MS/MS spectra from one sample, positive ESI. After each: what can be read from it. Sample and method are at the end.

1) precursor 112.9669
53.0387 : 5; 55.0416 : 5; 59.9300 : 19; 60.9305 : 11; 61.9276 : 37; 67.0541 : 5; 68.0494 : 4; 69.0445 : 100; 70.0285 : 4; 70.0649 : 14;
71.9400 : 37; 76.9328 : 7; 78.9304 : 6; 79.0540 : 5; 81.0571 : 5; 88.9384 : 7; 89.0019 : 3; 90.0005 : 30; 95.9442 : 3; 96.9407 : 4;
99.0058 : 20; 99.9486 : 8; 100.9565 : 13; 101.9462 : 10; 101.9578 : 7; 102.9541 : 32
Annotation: Likely inorganic or metal-containing ion. (p = 0.80). Retention time: 9.0 min.

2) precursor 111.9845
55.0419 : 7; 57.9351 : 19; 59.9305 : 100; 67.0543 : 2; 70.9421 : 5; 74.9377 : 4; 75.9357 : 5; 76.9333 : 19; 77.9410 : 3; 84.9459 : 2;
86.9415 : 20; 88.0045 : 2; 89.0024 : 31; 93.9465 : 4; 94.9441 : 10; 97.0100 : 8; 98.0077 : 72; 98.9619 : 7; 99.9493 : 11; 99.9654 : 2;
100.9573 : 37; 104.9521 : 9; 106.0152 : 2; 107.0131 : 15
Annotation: Likely inorganic or metal-containing ion. (p = 0.80). Retention time: 9.1 min.

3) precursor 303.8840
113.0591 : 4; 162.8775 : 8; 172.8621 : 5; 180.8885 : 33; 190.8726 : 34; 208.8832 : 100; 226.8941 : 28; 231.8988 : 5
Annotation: Likely inorganic or metal-containing ion. (p = 0.80). Retention time: 9.1 min.

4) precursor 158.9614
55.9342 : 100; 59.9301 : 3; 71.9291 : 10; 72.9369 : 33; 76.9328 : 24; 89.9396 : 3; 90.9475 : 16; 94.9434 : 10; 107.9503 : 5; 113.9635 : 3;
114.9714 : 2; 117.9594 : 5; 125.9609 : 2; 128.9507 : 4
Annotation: Likely inorganic or metal-containing ion. (p = 0.80). Retention time: 9.1 min.

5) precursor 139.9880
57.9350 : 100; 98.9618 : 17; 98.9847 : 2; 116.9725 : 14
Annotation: Likely inorganic or metal-containing ion. (p = 0.80). Retention time: 9.1 min.

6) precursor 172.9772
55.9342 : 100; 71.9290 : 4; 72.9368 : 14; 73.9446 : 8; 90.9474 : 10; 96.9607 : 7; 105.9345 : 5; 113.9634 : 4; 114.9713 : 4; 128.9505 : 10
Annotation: Likely inorganic or metal-containing ion. (p = 0.80). Retention time: 9.1 min.

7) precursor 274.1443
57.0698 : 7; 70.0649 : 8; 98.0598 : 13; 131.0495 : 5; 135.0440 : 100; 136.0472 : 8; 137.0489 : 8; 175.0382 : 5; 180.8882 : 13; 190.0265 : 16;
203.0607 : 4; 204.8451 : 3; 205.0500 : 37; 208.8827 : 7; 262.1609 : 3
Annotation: Peaks explained: 135.0440 C8H7O2+, 98.0598 C5H8NO+, 70.0649 C4H8N+, 57.0698 C4H9+. Best ion formula, uncertain: C16H20NO3+. (p = 0.61). Retention time: 9.1 min.
Chance of each structure for C16H19NO3 [M+H]+: 5-(1,3-benzodioxol-5-yl)-1-pyrrolidin-1-ylpent-4-en-1-one, O=C(CCC=Cc1ccc2c(c1)OCO2)N1CCCC1 (in silico) 0.17; something else 0.83

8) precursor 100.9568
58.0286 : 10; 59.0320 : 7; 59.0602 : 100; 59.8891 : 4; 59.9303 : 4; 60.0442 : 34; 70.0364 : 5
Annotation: No annotation. Retention time: 9.1 min.

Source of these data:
Species: Piper
MS platform: Orbitrap ID-X
Preparation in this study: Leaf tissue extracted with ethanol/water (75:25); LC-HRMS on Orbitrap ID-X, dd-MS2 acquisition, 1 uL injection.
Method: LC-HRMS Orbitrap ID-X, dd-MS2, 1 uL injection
Material: leaf
Extract: ethanol/water 75:25
Study: Piper Plants LC-HRMS Screening
